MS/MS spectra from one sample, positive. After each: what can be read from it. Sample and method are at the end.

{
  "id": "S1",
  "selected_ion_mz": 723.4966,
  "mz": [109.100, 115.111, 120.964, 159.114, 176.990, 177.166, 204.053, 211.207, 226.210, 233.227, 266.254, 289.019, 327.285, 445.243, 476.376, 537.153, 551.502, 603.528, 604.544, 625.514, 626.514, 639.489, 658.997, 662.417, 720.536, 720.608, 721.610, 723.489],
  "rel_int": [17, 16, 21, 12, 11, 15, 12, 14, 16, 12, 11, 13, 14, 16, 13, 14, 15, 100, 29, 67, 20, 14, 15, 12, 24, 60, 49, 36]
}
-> Likely the lipid PA 36:2 (C39H73O8P, [M+Na]+). A better scan would help confirm this. (p = 0.70). Elutes at 10.2 min.

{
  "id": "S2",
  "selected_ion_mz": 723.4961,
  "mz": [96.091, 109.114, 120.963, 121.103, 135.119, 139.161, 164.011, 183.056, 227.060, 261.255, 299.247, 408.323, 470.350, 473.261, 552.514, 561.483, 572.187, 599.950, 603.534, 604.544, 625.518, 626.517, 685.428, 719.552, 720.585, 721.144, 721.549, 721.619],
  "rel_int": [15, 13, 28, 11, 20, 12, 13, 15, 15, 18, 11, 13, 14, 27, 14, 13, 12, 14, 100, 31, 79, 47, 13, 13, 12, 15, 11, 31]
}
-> Precursor loses H3PO4 to 625.518. A weak lead: PA 36:2, C39H73O8P, [M+Na]+. (p = 0.57). Elutes at 10.2 min.

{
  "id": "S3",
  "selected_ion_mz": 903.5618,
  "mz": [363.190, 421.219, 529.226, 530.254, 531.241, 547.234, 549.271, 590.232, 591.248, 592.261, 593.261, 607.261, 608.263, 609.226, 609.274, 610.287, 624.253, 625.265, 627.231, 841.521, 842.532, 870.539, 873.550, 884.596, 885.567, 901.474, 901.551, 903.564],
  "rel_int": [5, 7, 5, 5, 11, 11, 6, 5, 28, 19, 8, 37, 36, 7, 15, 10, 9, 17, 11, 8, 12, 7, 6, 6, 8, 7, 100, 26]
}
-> Tentative composition C55H75N4O7+. This spectrum alone may not be enough to confirm it. (p = 0.62). Elutes at 10.2 min.

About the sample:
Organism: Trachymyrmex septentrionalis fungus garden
Instrument: maXis
Sample: extract: dichloromethane-methanol 2:1; method: reverse phase C18, ESI positive, maXis Q-TOF; material: fungus garden; latitude and longitude as deposited: 34.92 N, 79.35 W
Dataset: IIN - Fungus-growing T. septentrionalis Gardens Extracts LC-MS/MS
Keywords: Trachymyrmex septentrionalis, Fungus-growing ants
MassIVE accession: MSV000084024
